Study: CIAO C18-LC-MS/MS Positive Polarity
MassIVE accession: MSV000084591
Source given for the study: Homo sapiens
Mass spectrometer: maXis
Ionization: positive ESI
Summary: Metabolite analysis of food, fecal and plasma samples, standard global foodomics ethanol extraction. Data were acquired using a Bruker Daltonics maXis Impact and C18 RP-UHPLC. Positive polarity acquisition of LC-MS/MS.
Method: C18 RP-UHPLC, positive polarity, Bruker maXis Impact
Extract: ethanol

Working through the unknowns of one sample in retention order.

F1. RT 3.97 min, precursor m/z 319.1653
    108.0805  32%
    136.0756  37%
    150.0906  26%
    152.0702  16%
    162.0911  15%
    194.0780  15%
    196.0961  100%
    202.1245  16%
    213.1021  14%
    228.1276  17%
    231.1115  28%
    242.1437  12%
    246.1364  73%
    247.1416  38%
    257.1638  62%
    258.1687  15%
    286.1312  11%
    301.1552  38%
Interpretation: Peaks explained: 257.1638 C16H21N2O+, 231.1115 C13H15N2O2+, 196.0961 C10H14NO3+, 150.0906 C9H12NO+, 136.0756 C8H10NO+, 108.0805 C7H10N+. C17H23N2O4+; most likely C17H22N2O4 as [M+H]+. No structure assigned.

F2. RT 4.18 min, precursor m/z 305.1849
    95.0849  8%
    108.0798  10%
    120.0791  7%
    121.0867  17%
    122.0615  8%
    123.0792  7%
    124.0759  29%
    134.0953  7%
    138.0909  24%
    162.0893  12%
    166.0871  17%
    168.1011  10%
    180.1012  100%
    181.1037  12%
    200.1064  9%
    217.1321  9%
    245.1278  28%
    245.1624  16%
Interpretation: The ion is C17H25N2O3+. A better scan would help confirm this.

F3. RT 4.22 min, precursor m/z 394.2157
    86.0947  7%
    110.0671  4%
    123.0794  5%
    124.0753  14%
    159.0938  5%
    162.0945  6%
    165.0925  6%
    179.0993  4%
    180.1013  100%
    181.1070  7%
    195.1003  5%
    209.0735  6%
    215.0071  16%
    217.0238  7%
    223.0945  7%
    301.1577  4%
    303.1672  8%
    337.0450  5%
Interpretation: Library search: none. Tentative formulas, best first: C20H32N3O3S+ (60% of fragment height). Low-mass fragments fit 124.0753 C7H10NO+.

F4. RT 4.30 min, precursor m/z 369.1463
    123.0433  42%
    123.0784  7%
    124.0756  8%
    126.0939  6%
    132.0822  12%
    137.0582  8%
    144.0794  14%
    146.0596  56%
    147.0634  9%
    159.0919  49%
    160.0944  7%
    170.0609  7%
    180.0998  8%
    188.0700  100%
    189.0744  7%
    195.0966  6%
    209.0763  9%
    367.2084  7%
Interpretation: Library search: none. Formula: undetermined. Low-mass fragments fit 144.0794 C10H10N+, 124.0756 C7H10NO+.

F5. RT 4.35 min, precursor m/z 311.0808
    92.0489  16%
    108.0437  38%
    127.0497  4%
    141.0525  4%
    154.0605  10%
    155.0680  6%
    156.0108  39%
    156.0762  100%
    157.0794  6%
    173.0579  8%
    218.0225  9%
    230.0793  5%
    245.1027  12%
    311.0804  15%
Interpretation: Fragments: 156.0762 C6H10N3O2+, 156.0108 C6H6NO2S+. Likely Sulfadimethoxine, COc1cc(NS(=O)(=O)c2ccc(N)cc2)nc(OC)n1 (C12H14N4O4S, [M+H]+). Likely class: Benzene and substituted derivatives.
Possible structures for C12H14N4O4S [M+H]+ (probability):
  Sulfadimethoxine, COc1cc(NS(=O)(=O)c2ccc(N)cc2)nc(OC)n1: 79%
  sulphamoprine, COc1cc(OC)nc(NS(=O)(=O)c2ccc(N)cc2)n1: 9%
  Sulfadoxine, COc1ncnc(NS(=O)(=O)c2ccc(N)cc2)c1OC: 5%
  not listed: 7%

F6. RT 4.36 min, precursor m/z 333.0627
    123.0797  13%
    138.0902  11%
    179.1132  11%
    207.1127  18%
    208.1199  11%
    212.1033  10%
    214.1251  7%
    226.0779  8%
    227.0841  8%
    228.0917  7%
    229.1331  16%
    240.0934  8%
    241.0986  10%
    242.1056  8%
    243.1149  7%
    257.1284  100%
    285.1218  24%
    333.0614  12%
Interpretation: The ion is C12H14N4NaO4S+. Another ion of the same compound would help confirm this. Much of the strong signal is not assigned to this ion.

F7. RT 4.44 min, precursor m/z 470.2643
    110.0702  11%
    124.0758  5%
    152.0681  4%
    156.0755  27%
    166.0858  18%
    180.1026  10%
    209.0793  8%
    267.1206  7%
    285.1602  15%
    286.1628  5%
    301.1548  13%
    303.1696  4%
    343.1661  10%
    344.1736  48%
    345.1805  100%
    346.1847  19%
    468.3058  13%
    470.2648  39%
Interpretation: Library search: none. Formula: undetermined. Low-mass fragments fit 156.0755 C6H10N3O2+, 110.0702 C5H8N3+.

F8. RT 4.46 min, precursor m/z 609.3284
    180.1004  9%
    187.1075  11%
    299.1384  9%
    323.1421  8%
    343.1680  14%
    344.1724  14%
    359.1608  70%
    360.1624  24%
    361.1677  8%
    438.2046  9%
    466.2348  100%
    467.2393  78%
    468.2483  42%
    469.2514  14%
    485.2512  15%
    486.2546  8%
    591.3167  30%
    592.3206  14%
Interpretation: C33H45N4O7+; most likely C33H44N4O7 as [M+H]+. No structure assigned. Likely class: Tetrapyrroles and derivatives. A better scan would help confirm this.

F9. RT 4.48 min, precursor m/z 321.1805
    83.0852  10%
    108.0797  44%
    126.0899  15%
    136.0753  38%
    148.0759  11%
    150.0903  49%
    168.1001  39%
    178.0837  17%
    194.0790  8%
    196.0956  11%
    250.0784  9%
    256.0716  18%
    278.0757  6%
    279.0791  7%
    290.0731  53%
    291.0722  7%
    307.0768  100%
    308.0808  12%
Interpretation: Main product ions: 150.0903 C9H12NO+, 108.0797 C7H10N+. C17H25N2O4+; most likely C17H24N2O4 as [M+H]+. No structure assigned. Much of the strong signal is not assigned to this ion.

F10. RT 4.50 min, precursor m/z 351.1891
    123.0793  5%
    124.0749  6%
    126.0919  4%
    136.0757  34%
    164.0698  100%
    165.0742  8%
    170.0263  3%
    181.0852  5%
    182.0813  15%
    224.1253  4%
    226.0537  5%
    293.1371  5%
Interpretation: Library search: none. Formula: undetermined. Low-mass fragments fit 136.0757 C8H10NO+, 124.0749 C7H10NO+. Often a marker: 136.0757 (tyrosine immonium); isomers are possible.

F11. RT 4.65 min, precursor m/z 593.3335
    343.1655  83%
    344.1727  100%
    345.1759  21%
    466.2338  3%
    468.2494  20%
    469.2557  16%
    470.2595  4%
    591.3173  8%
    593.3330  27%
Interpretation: Main product ions: 469.2557 C28H37O6+, 468.2494 C31H34NO3+, 344.1727 C22H22N3O+. C33H45N4O6+; most likely C33H44N4O6 as [M+H]+. No structure assigned. Likely class: Tetrapyrroles and derivatives.
Possible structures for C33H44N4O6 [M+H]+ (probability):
  CCC1=C(C)C(=O)NC1CC1=NC(=Cc2[nH]c(CC3NC(=O)C(CC)C3C)c(C)c2CCC(=O)O)C(CCC(=O)O)=C1C (in silico): 12%
  CCC=C(C)C(Cc1[nH]c(C=C2N=C(CC3NC(=O)C(C)=C3CC)C(C)=C2CCC(=O)O)c(CCC(=O)O)c1C)NC=O: 4%
  not listed: 84%

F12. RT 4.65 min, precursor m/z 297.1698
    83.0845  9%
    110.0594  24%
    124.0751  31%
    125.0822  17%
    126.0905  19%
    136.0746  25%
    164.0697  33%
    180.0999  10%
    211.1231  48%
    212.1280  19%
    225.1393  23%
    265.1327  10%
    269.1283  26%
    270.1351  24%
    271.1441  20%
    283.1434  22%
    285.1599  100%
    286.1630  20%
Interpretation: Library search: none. Formula: undetermined. Low-mass fragments fit 124.0751 C7H10NO+, 110.0594 C6H8NO+, 83.0845 C6H11+.

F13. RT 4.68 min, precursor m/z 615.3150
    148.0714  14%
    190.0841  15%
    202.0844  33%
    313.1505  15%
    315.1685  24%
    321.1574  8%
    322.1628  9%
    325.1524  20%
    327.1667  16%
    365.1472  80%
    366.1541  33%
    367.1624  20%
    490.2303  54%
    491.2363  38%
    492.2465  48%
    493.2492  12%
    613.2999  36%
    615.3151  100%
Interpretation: Fragment formulas: 366.1541 C22H21N3NaO+, 365.1472 C21H21N2O4+, 202.0844 C12H12NO2+. Tentatively Urobilinogen, CCC1=C(C)C(Cc2[nH]c(Cc3[nH]c(CC4NC(=O)C(C)=C4CC)c(C)c3CCC(=O)O)c(CCC(=O)O)c2C)NC1=O (C33H44N4O6, [M+Na]+). Likely class: Tetrapyrroles and derivatives.
Possible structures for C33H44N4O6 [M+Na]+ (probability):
  Urobilinogen, CCC1=C(C)C(Cc2[nH]c(Cc3[nH]c(CC4NC(=O)C(C)=C4CC)c(C)c3CCC(=O)O)c(CCC(=O)O)c2C)NC1=O: 60%
  CCC1=C(C)C(Cc2[nH]c(Cc3[nH]c(CC4NC(=O)C(CC)=C4C)c(C)c3CCC(=O)O)c(CCC(=O)O)c2C)NC1=O: 5%
  not listed: 35%

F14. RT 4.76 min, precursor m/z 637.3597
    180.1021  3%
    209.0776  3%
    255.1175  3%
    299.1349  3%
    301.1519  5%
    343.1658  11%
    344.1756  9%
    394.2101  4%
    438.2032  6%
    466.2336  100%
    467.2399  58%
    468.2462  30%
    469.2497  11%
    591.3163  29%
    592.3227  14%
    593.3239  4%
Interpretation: Assigned ions: 591.3163 C33H43N4O6+, 468.2462 C26H34N3O5+, 467.2399 C28H35O6+, 301.1519 C17H21N2O3+. Tentative composition C35H49N4O7+.

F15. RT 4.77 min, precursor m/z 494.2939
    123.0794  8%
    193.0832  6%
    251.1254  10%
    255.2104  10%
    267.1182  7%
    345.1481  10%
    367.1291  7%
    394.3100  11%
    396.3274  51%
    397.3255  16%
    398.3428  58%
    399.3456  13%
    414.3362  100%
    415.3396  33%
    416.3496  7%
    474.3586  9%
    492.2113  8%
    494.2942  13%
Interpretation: Fragments: 414.3362 C27H44NO2+, 255.2104 C19H27+, 251.1254 C14H19O4+. Tentative composition C27H44NO5S+.

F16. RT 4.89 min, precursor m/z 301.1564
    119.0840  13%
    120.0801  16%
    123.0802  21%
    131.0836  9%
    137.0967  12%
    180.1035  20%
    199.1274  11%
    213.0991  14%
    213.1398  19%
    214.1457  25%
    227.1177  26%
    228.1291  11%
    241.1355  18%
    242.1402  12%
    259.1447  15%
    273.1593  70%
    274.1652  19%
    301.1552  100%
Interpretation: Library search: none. Formula: undetermined. Precursor loses CO to 273.1593, C2H2O to 259.1447, C2H4O2 to 241.1355. Low-mass fragments fit 120.0801 C8H10N+. Often a marker: 120.0801 (phenylalanine immonium); isomers are possible.

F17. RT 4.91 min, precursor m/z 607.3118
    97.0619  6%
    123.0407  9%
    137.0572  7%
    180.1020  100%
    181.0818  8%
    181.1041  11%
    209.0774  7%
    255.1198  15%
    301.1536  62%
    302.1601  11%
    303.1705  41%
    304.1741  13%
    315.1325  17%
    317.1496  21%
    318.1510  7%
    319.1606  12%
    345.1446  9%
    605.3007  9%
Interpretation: Fragment formulas: 315.1325 C17H19N2O4+, 301.1536 C17H21N2O3+. Tentative composition C33H43N4O7+. Likely class: Tetrapyrroles and derivatives.

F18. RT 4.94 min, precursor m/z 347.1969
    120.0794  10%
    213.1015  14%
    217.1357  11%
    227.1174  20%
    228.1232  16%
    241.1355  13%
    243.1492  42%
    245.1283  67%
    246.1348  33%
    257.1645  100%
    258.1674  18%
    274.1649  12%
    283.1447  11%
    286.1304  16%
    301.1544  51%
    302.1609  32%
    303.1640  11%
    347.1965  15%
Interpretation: Fragment formulas: 301.1544 C17H21N2O3+, 257.1645 C16H21N2O+, 245.1283 C14H17N2O2+, 227.1174 C14H15N2O+, 213.1015 C13H13N2O+, 120.0794 C8H10N+. C19H27N2O4+; most likely C19H26N2O4 as [M+H]+. No structure assigned.

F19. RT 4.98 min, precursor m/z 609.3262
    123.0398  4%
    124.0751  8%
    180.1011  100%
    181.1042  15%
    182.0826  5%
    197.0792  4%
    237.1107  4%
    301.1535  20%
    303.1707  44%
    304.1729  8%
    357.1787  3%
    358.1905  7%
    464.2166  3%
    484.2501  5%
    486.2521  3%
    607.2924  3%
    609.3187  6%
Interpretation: Main product ions: 358.1905 C23H24N3O+, 301.1535 C17H21N2O3+, 237.1107 C13H17O4+, 180.1011 C10H14NO2+, 124.0751 C7H10NO+. C33H45N4O7+; most likely C33H44N4O7 as [M+H]+. No structure assigned. Likely class: Tetrapyrroles and derivatives.
Possible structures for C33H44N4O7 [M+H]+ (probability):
  CCC1=C(C)C(Cc2[nH]c(Cc3[nH]c(CC4NC(=O)C(C)=C4CCO)c(C)c3CCC(=O)O)c(CCC(=O)O)c2C)NC1=O: 30%
  CC=C1C(=O)NC(Cc2[nH]c(Cc3[nH]c(=CC4NC(=O)C(C)C4CC)c(=CO)c3CCC(=O)O)c(CCC(=O)O)c2C)C1C: 4%
  CCC1C(=O)NC(Cc2[nH]c(Cc3[nH]c(C=C4NC(=O)C(C)C4CC)c(C)c3CCC(=O)O)c(CCC(=O)O)c2C)C1=CO: 4%
  not listed: 62%

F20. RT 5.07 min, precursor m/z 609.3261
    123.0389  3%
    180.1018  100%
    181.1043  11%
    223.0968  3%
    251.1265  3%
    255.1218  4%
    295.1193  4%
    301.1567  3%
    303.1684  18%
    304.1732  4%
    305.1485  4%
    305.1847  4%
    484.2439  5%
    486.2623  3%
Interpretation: Main product ions: 303.1684 C17H23N2O3+, 180.1018 C10H14NO2+. C33H45N4O7+; most likely C33H44N4O7 as [M+H]+. No structure assigned. Likely class: Tetrapyrroles and derivatives.
Possible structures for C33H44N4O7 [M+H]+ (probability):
  CCC1=C(C)C(Cc2[nH]c(Cc3[nH]c(CC4NC(=O)C(C)=C4CCO)c(C)c3CCC(=O)O)c(CCC(=O)O)c2C)NC1=O: 30%
  CC=C1C(=O)NC(Cc2[nH]c(Cc3[nH]c(=CC4NC(=O)C(C)C4CC)c(=CO)c3CCC(=O)O)c(CCC(=O)O)c2C)C1C: 4%
  CCC1C(=O)NC(Cc2[nH]c(Cc3[nH]c(C=C4NC(=O)C(C)C4CC)c(C)c3CCC(=O)O)c(CCC(=O)O)c2C)C1=CO: 4%
  not listed: 62%

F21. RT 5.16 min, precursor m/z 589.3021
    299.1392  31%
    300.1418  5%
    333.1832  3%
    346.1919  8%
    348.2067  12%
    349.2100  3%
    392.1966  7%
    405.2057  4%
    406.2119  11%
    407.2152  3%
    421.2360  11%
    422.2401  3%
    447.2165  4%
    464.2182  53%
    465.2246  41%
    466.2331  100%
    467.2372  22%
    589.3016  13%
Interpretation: Fragment formulas: 465.2246 C28H33O6+, 464.2182 C31H30NO3+, 405.2057 C26H29O4+. C33H41N4O6+; most likely C33H40N4O6 as [M+H]+. No structure assigned. Likely class: Tetrapyrroles and derivatives.
Possible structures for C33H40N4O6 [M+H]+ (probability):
  CC=C1C(=CC2=NC(=Cc3[nH]c(CC4NC(=O)C(CC)=C4C)c(C)c3CCC(=O)O)C(CCC(=O)O)=C2C)NC(=O)C1C (in silico): 13%
  not listed: 87%

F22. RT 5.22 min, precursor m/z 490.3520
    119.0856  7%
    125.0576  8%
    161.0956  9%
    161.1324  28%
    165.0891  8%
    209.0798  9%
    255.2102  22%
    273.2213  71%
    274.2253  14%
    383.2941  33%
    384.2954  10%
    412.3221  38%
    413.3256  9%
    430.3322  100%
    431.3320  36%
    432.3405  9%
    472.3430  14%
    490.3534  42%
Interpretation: The ion is C29H48NO5+. A better scan would help confirm this.

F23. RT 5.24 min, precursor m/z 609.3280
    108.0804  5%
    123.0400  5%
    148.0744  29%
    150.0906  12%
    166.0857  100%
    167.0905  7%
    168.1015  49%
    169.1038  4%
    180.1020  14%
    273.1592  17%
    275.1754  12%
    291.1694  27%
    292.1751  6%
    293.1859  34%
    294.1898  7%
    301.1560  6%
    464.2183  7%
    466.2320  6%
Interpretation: Fragments: 168.1015 C9H14NO2+, 166.0857 C9H12NO2+. C33H45N4O7+; most likely C33H44N4O7 as [M+H]+. No structure assigned. Likely class: Tetrapyrroles and derivatives.
Possible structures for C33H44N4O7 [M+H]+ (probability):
  CCC1=C(C)C(Cc2[nH]c(Cc3[nH]c(CC4NC(=O)C(C)=C4CCO)c(C)c3CCC(=O)O)c(CCC(=O)O)c2C)NC1=O: 10%
  not listed: 90%

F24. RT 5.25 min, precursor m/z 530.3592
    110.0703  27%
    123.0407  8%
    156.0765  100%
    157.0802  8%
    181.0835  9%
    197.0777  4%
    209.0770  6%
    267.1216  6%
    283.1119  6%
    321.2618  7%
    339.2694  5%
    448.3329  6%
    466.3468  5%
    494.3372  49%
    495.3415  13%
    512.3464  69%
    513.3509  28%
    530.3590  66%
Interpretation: Peaks explained: 512.3464 C30H46N3O4+, 156.0765 C6H10N3O2+. [M+H]+ of C30H47N3O5; a weak lead is His-CDCA, CC(CCC(=O)NC(Cc1cnc[nH]1)C(=O)O)C1CCC2C3C(O)CC4CC(O)CCC4(C)C3CCC12C or something close to it. Likely class: Steroids and steroid derivatives.

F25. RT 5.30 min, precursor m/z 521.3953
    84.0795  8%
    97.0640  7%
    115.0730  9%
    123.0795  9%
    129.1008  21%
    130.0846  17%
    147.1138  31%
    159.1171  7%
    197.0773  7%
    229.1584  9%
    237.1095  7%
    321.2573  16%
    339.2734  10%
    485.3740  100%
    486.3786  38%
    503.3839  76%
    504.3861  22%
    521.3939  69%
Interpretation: The ion is C30H53N2O5+. A better scan would help confirm this.
